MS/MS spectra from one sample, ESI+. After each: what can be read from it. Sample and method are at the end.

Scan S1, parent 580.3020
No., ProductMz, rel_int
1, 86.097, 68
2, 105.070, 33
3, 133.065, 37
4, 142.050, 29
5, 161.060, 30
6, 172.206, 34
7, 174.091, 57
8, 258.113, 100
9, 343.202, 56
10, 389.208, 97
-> C32H42N3O7+; most likely C32H41N3O7 as [M+H]+. No structure assigned. Likely class: Carboxylic acids and derivatives. (p = 0.85). Retention time: 8.0 min.
Annotated peaks: 86.097 C5H12N+ | 105.070 C8H9+ | 133.065 C9H9O+ | 142.050 C6H8NO3+ | 161.060 C10H9O2+ | 172.206 C11H26N+ | 174.091 C11H12NO+ | 258.113 C15H16NO3+ | 343.202 C20H27N2O3+ | 389.208 C21H29N2O5+

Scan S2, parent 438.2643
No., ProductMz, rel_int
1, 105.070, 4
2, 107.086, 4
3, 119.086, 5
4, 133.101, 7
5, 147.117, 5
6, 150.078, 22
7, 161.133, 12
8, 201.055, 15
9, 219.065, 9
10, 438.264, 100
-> Best ion formula, uncertain: C27H36NO4+. (p = 0.78). Retention time: 8.1 min.
Annotated peaks: 105.070 C8H9+ | 107.086 C8H11+ | 119.086 C9H11+ | 133.101 C10H13+ | 147.117 C11H15+ | 161.133 C12H17+ | 201.055 C12H9O3+ | 219.065 C12H11O4+ | 438.264 C27H36NO4+ (precursor)

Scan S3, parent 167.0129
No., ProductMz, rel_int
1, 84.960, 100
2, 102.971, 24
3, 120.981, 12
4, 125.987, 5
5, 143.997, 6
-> Reads as inorganic or metal-containing ion. (p = 0.80). Retention time: 8.1 min.

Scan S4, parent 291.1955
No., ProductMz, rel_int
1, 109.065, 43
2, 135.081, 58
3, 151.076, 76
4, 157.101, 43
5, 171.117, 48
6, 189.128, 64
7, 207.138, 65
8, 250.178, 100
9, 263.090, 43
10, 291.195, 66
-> Ion formula C18H27O3+; adduct and structure open. (p = 0.99). Retention time: 8.2 min.
Annotated peaks: 109.065 C7H9O+ | 135.081 C9H11O+ | 151.076 C9H11O2+ | 157.101 C12H13+ | 171.117 C13H15+ | 189.128 C13H17O+ | 207.138 C13H19O2+ (C5H8O lost) | 291.195 C18H27O3+ (precursor)

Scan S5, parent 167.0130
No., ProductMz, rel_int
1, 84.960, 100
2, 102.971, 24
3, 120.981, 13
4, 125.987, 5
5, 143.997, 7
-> Reads as inorganic or metal-containing ion. (p = 0.80). Retention time: 8.2 min.

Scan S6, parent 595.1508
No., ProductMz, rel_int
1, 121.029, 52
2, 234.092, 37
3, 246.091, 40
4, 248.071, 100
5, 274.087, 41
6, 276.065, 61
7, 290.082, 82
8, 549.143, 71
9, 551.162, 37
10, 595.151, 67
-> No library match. Formula: undetermined. Mass differences fit CO2 to 551.162. Retention time: 8.2 min.

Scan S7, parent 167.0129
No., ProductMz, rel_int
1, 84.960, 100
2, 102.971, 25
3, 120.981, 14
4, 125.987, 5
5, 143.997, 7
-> Reads as inorganic or metal-containing ion. (p = 0.80). Retention time: 8.3 min.

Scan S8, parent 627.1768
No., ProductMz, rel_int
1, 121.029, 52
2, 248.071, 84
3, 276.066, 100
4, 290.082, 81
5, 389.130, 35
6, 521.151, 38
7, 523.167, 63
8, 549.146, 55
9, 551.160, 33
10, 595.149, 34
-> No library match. Formula: undetermined. Retention time: 8.3 min.

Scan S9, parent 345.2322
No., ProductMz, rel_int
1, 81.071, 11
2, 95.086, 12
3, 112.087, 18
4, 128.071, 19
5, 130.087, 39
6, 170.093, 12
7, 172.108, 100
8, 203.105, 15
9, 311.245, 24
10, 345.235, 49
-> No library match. Tentative formulas, best first: C16H33N4O2S+, score 0.70. If right, neutral C16H32N4O2S, [M+H]+. Assuming C16H33N4O2S+: assigned ions: 311.245 C16H31N4O2+, 172.108 C7H14N3O2+, 170.093 C7H12N3O2+, 130.087 C6H12NO2+, 128.071 C6H10NO2+, 112.087 C5H10N3+, 95.086 C7H11+, 81.071 C6H9+. Mass differences fit H2S to 311.245. Retention time: 8.3 min.

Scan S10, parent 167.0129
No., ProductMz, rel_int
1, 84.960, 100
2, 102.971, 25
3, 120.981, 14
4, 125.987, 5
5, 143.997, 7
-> Reads as inorganic or metal-containing ion. (p = 0.80). Retention time: 8.4 min.

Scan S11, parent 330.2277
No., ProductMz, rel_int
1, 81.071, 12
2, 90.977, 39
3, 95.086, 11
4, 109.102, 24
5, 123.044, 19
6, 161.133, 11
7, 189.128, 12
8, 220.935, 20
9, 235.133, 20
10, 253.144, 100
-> C17H32NO5+; most likely C17H28O5 as [M+NH4]+. No structure assigned. (p = 0.86). Retention time: 8.4 min.
Annotated peaks: 81.071 C6H9+ | 95.086 C7H11+ | 109.102 C8H13+ | 123.044 C7H7O2+ | 161.133 C12H17+ | 235.133 C14H19O3+ (C3H13NO2 lost) | 253.144 C14H21O4+ (C3H11NO lost)

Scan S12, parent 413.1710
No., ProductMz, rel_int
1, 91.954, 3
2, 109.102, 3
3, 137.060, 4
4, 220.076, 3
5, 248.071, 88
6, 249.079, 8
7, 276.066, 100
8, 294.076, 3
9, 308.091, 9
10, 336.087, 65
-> C22H25N2O6+; most likely C22H21NO6 as [M+NH4]+. No structure assigned. (p = 0.71). Retention time: 8.4 min.
Annotated peaks: 137.060 C8H9O2+ | 248.071 C16H10NO2+ | 336.087 C19H14NO5+ (C3H11NO lost)

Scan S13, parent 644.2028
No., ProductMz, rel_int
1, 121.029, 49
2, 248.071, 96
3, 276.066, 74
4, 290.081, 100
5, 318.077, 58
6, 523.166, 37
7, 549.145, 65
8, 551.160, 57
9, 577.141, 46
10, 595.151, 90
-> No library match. Tentative formulas, best first: C37H30N3O8+, score 0.17. Retention time: 8.4 min.

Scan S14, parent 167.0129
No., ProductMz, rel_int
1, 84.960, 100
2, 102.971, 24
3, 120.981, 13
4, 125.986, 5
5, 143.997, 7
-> Reads as inorganic or metal-containing ion. (p = 0.80). Retention time: 8.5 min.

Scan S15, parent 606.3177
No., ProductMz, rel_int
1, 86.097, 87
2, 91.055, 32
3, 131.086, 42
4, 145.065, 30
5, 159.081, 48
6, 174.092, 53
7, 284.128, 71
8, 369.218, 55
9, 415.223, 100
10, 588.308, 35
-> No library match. Tentative formulas, best first: C34H44N3O7+, score 0.58. If right, neutral C34H43N3O7, [M+H]+. Assuming C34H44N3O7+: fragment formulas: 588.308 C34H42N3O6+, 415.223 C23H31N2O5+, 369.218 C22H29N2O3+, 284.128 C17H18NO3+, 174.092 C11H12NO+, 159.081 C11H11O+, 145.065 C10H9O+, 131.086 C10H11+, 91.055 C7H7+, 86.097 C5H12N+. Mass differences fit H2O to 588.308. Retention time: 8.6 min.

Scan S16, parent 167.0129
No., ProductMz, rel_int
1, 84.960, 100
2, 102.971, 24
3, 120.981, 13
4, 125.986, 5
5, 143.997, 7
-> Reads as inorganic or metal-containing ion. (p = 0.80). Retention time: 8.6 min.

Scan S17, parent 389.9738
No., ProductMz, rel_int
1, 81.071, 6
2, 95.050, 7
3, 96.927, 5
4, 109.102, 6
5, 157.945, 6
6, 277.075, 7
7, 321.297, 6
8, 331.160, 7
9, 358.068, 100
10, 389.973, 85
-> Ion formula C18H10BrNNaO3+; adduct and structure open. This ion alone may not settle the call. Some main peaks are unassigned, so the spectrum may be mixed. Retention time: 8.6 min.

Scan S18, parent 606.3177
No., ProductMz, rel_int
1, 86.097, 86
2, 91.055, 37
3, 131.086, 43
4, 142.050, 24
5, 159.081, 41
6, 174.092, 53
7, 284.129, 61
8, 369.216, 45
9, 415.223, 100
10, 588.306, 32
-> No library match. Tentative formulas, best first: C34H44N3O7+, score 0.59. If right, neutral C34H43N3O7, [M+H]+. Assuming C34H44N3O7+: peaks explained: 415.223 C23H31N2O5+, 284.129 C17H18NO3+, 174.092 C11H12NO+, 159.081 C11H11O+, 142.050 C6H8NO3+, 131.086 C10H11+, 91.055 C7H7+, 86.097 C5H12N+. Retention time: 8.6 min.

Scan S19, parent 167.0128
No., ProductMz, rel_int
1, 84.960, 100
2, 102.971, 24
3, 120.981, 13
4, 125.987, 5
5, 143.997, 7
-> Reads as inorganic or metal-containing ion. (p = 0.80). Retention time: 8.7 min.

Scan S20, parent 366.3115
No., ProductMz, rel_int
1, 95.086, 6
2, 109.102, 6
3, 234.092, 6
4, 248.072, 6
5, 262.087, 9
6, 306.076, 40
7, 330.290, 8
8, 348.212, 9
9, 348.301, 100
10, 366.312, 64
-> Best ion formula, uncertain: C21H40N3O2+. (p = 0.79). Retention time: 8.7 min.
Annotated peaks: 95.086 C7H11+ | 109.102 C8H13+ | 330.290 C21H36N3+ (2 H2O lost) | 348.301 C21H38N3O+ (H2O lost) | 366.312 C21H40N3O2+ (precursor)

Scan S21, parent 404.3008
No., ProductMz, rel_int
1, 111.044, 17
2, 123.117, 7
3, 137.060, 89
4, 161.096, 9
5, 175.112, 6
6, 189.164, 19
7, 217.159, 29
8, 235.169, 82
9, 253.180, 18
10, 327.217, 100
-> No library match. Tentative formulas, best first: C21H42NO6+, score 0.53. Assuming C21H42NO6+: assigned ions: 327.217 C18H31O5+, 217.159 C15H21O+, 189.164 C14H21+, 175.112 C12H15O+, 161.096 C11H13O+, 137.060 C8H9O2+, 123.117 C9H15+, 111.044 C6H7O2+. Retention time: 8.7 min.

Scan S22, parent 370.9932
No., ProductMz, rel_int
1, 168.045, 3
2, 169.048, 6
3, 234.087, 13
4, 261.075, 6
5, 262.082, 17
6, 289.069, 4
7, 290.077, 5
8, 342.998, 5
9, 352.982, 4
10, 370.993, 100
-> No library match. Formula: undetermined. Mass differences fit H2O to 352.982, CO to 342.998. Retention time: 8.8 min.

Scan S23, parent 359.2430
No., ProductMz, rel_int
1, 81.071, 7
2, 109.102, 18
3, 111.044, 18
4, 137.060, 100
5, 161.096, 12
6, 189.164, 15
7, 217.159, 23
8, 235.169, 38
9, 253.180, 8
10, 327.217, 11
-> Best ion formula, uncertain: C19H35O6+. (p = 0.63). Retention time: 8.8 min.
Annotated peaks: 81.071 C6H9+ | 109.102 C8H13+ | 111.044 C6H7O2+ | 137.060 C8H9O2+ | 161.096 C11H13O+ | 189.164 C14H21+ | 253.180 C15H25O3+ | 327.217 C18H31O5+ (CH4O lost)

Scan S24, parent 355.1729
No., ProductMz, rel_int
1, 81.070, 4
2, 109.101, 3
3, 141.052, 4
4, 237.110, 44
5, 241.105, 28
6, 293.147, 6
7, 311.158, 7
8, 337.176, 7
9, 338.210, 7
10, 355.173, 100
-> Best ion formula, uncertain: C16H28NaO7+. (p = 0.64). Retention time: 8.8 min.
Annotated peaks: 81.070 C6H9+ | 109.101 C8H13+ | 141.052 C5H10NaO3+ | 237.110 C11H18NaO4+ | 241.105 C10H18NaO5+ | 355.173 C16H28NaO7+ (precursor)

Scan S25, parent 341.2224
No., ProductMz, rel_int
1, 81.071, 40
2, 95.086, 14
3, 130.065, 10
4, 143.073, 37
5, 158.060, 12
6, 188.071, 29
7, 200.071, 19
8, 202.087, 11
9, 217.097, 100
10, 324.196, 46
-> [M+H]+ of C21H28N2O2; probably CC(C)=CCCC(C)=CCNC(Cc1c[nH]c2ccccc12)C(=O)O or a near isomer. (p = 0.77). Retention time: 8.8 min.
Structure candidates for C21H28N2O2 [M+H]+, most likely first: 0.13 CC(C)=CCCC(C)=CCNC(Cc1c[nH]c2ccccc12)C(=O)O | 0.87 something else
Annotated peaks: 81.071 C6H9+ | 95.086 C7H11+ | 130.065 C9H8N+ | 143.073 C10H9N+• | 158.060 C10H8NO+ | 188.071 C11H10NO2+ | 200.071 C12H10NO2+ | 202.087 C12H12NO2+ | 217.097 C12H13N2O2+ | 324.196 C21H26NO2+ (NH3 lost)

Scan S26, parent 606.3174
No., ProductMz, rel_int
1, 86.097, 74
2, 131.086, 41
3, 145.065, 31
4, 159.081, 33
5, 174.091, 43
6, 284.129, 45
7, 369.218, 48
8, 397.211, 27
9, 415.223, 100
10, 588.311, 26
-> Best ion formula, uncertain: C30H50NNaO8P+. This ion alone may not settle the call. (p = 0.61). Retention time: 8.9 min.
Annotated peaks: 86.097 C5H12N+ | 131.086 C10H11+ | 145.065 C10H9O+ | 159.081 C11H11O+ | 174.091 C11H12NO+ | 284.129 C17H18NO3+ | 369.218 C18H35NaO4P+ | 397.211 C19H35NaO5P+ | 415.223 C19H37NaO6P+

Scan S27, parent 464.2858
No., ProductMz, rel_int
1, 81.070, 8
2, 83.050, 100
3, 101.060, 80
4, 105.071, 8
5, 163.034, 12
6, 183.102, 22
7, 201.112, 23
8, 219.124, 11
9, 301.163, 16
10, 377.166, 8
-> C22H42NO9+; most likely C22H38O9 as [M+NH4]+. No structure assigned. (p = 0.85). Retention time: 8.9 min.
Annotated peaks: 81.070 C6H9+ | 83.050 C5H7O+ | 101.060 C5H9O2+ | 105.071 C8H9+ | 183.102 C10H15O3+ | 201.112 C10H17O4+

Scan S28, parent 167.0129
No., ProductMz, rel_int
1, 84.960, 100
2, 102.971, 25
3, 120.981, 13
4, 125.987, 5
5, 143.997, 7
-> Reads as inorganic or metal-containing ion. (p = 0.80). Retention time: 8.9 min.

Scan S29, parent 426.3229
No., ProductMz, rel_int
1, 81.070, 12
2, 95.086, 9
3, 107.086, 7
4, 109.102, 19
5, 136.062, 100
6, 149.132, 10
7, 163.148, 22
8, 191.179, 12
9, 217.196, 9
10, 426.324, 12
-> Best ion formula, uncertain: C25H40N5O+. (p = 0.66). Retention time: 8.9 min.
Annotated peaks: 81.070 C6H9+ | 95.086 C7H11+ | 107.086 C8H11+ | 109.102 C8H13+ | 136.062 C5H6N5+ | 149.132 C11H17+ | 163.148 C12H19+ | 191.179 C14H23+ | 217.196 C16H25+ | 426.324 C25H40N5O+ (precursor)

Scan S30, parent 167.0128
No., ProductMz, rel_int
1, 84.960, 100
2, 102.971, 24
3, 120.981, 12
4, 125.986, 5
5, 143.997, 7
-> Reads as inorganic or metal-containing ion. (p = 0.80). Retention time: 9.0 min.

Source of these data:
Source given for the study: environmental samples
Instrument: Q Exactive
Preparation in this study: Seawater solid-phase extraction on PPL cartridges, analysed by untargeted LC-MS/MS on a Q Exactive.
Extract: PPL solid-phase extraction
Material: coastal sea water DOM
Study: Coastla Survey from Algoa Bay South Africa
